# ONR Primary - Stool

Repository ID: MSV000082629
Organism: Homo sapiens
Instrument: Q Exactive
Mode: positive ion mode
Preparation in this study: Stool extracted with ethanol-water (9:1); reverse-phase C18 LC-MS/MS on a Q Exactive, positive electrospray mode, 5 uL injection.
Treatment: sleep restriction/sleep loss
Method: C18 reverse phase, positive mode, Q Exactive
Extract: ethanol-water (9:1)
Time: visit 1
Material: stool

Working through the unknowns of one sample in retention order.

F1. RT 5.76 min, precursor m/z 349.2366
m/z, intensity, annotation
71.086, 36.1, C5H11+
79.054, 39.4, C6H7+
81.070, 53.0, C6H9+
93.070, 61.5, C7H9+
95.085, 60.8, C7H11+
97.065, 34.7, C6H9O+
99.080, 36.4, C6H11O+
105.070, 38.5, C8H9+
107.085, 82.4, C8H11+
109.065, 42.6, C7H9O+
119.086, 41.0, C9H11+
121.101, 49.8, 
125.096, 44.4, 
145.101, 38.9, C11H13+
149.096, 55.3, C10H13O+
163.112, 36.2, C11H15O+ loss of C10H18O3
275.200, 39.9, C18H27O2+ loss of C3H6O2
349.237, 100.0, precursor
Ion formula C21H33O4+; adduct and structure open. This scan alone may not settle the call. (p = 0.98).
Ranked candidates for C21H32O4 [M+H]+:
- Alfadolone, CC12CC(=O)C3C(CCC4CC(O)CCC43C)C1CCC2C(=O)CO 0.12
- something else 0.88

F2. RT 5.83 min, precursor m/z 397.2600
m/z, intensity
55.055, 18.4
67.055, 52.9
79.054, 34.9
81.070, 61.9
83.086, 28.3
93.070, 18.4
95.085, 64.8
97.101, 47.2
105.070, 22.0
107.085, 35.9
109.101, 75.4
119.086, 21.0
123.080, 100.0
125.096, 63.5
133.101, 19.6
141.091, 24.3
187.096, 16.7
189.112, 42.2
Fragments with one fitting formula: 141.091 C8H13O2+, 119.086 C9H11+, 109.101 C8H13+, 107.085 C8H11+, 105.070 C8H9+, 97.101 C7H13+, 95.085 C7H11+, 93.070 C7H9+, 83.086 C6H11+, 81.070 C6H9+, 79.054 C6H7+, 67.055 C5H7+. Formula candidates: C19H41O6S+, score 0.11.

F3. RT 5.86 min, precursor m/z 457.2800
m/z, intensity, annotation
55.055, 28.7, C4H7+
67.054, 33.0, C5H7+
69.070, 30.8, C5H9+
81.070, 38.6, C6H9+
83.086, 32.7, C6H11+
93.070, 39.5, C7H9+
95.085, 32.7, C7H11+
97.101, 88.0, C7H13+
107.085, 47.7, C8H11+
109.101, 25.1, C8H13+
111.080, 22.2, C7H11O+
121.101, 64.3, 
125.096, 100.0, 
139.112, 56.3, C9H15O+
149.096, 25.5, C10H13O+
189.112, 34.6, C9H17O4+
227.128, 20.4, C12H19O4+
457.278, 30.6, precursor
Tentative composition C24H41O8+. (p = 0.63)

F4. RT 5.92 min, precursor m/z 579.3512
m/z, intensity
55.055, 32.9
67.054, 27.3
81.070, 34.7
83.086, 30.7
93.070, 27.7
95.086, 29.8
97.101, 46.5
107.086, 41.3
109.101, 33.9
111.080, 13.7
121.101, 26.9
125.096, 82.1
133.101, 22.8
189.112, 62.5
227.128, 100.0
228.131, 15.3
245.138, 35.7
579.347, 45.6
Formula candidates: C32H51O9+, score 0.76. Under C32H51O9+: peaks explained: 245.138 C12H21O5+, 227.128 C12H19O4+, 189.112 C9H17O4+, 111.080 C7H11O+, 109.101 C8H13+, 107.086 C8H11+, 97.101 C7H13+, 95.086 C7H11+, 93.070 C7H9+, 83.086 C6H11+, 81.070 C6H9+, 67.054 C5H7+, 55.055 C4H7+.

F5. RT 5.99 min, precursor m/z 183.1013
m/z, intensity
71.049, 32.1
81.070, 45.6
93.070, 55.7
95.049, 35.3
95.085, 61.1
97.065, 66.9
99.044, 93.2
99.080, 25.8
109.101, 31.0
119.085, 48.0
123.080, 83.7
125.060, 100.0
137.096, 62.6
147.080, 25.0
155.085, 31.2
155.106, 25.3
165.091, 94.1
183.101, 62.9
Losses from the precursor: H2O to 165.091, CH2O2 to 137.096, CH2O2 + H2O to 119.085, C2H2O3 to 109.101. Fragments with one fitting formula: 165.091 C10H13O2+, 155.106 C9H15O2+, 137.096 C9H13O+, 125.060 C7H9O2+, 119.085 C9H11+, 109.101 C8H13+, 99.080 C6H11O+, 99.044 C5H7O2+, 97.065 C6H9O+, 95.085 C7H11+, 95.049 C6H7O+, 93.070 C7H9+, 81.070 C6H9+, 71.049 C4H7O+.

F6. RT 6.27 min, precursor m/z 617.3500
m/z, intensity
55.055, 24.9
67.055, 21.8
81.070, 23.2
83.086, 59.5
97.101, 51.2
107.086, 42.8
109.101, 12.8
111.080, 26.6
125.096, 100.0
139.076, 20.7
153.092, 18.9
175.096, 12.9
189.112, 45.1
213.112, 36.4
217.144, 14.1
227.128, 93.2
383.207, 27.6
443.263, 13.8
Fragments with one fitting formula: 111.080 C7H11O+, 109.101 C8H13+, 107.086 C8H11+, 97.101 C7H13+, 83.086 C6H11+, 81.070 C6H9+, 67.055 C5H7+, 55.055 C4H7+.

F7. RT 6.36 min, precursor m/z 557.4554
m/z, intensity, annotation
55.055, 34.0, C4H7+
59.049, 29.2, C3H7O+
67.055, 35.6, C5H7+
69.070, 28.5, C5H9+
79.054, 27.1, C6H7+
81.070, 49.1, C6H9+
83.086, 61.5, C6H11+
93.070, 30.3, C7H9+
95.085, 44.0, C7H11+
97.101, 75.0, C7H13+
107.085, 43.1, C8H11+
109.101, 43.2, C8H13+
119.085, 37.0, C9H11+
123.081, 27.1, 
125.096, 100.0, 
189.113, 49.8, C9H17O4+
227.128, 34.3, C12H19O4+
557.458, 28.9, precursor
Tentative composition C36H61O4+. (p = 0.83)

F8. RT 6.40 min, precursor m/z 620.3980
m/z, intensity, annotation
55.055, 23.4, C4H7+
67.055, 12.0, C5H7+
81.070, 26.4, C6H9+
83.086, 33.0, C6H11+
93.070, 10.9, C7H9+
95.085, 23.0, C7H11+
97.101, 66.4, C7H13+
107.085, 54.4, C8H11+
109.101, 13.5, C8H13+
119.086, 10.2, C9H11+
123.081, 11.5, 
125.096, 100.0, 
135.080, 10.9, 
153.091, 23.5, C9H13O2+
189.112, 63.1, C9H17O4+
227.129, 65.2, C12H19O4+
387.238, 26.2, C20H35O7+
415.269, 32.1, C22H39O7+
C31H58NO11+; most likely C31H54O11 as [M+NH4]+. No structure assigned. This scan alone may not settle the call. (p = 0.75)

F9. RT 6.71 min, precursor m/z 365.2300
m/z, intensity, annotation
57.070, 28.7, C4H9+
67.055, 50.3, C5H7+
69.070, 29.7, C5H9+
71.086, 100.0, C5H11+
81.070, 79.5, C6H9+
93.070, 45.3, C7H9+
95.049, 47.8, C6H7O+
95.085, 63.9, C7H11+
99.080, 50.4, C6H11O+
107.085, 69.3, C8H11+
109.065, 47.8, C7H9O+
109.101, 29.3, C8H13+
111.080, 23.6, C7H11O+
119.085, 57.0, C9H11+
123.080, 23.5, 
133.101, 48.9, 
193.122, 90.1, C12H17O2+ loss of C7H17NaO3
365.230, 57.8, precursor
Tentative composition C19H34NaO5+. This ion alone may not settle the call. (p = 0.63)

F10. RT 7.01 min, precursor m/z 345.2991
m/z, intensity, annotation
81.070, 34.7, C6H9+
93.070, 36.6, C7H9+
95.086, 94.2, C7H11+
107.086, 25.3, C8H11+
108.912, 23.8, 
109.101, 43.2, C8H13+
119.085, 36.2, C9H11+
123.080, 30.5, 
133.101, 47.1, 
143.085, 25.7, 
145.101, 47.5, C11H13+
151.111, 24.5, C10H15O+ loss of C10H26O3
159.118, 24.7, 
175.111, 100.0, 
193.119, 24.8, 
253.717, 29.7, 
317.211, 28.1, 
327.232, 26.8, 
Tentative composition C20H41O4+. (p = 0.88)

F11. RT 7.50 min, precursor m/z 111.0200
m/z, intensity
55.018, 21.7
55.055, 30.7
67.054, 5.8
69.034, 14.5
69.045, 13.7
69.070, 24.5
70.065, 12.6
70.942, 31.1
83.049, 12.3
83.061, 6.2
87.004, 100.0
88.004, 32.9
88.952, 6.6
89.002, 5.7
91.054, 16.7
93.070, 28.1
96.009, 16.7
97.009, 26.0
Fragments with one fitting formula: 55.018 C3H3O+.

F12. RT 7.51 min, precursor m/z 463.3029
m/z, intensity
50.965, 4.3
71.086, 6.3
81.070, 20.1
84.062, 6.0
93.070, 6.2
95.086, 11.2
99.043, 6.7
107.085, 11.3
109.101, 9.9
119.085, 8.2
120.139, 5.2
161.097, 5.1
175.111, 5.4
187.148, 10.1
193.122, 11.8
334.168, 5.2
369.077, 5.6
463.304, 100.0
Fragments with one fitting formula: 119.085 C9H11+, 109.101 C8H13+, 107.085 C8H11+, 95.086 C7H11+, 93.070 C7H9+, 81.070 C6H9+, 71.086 C5H11+.

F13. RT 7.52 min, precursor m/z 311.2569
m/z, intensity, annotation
55.055, 6.8, C4H7+
57.070, 10.5, C4H9+
69.070, 21.3, C5H9+
71.086, 58.4, C5H11+
79.054, 6.4, C6H7+
81.070, 11.9, C6H9+
83.085, 11.4, C6H11+
93.070, 20.3, C7H9+
95.085, 24.9, C7H11+
97.101, 7.4, C7H13+
99.080, 36.0, C6H11O+
107.085, 20.9, C8H11+
109.101, 10.6, C8H13+
121.101, 11.7, 
125.096, 8.6, 
237.183, 35.7, 
293.246, 100.0, 
311.260, 14.4, precursor
Tentative composition C19H35O3+. This ion alone may not settle the call. (p = 0.83)
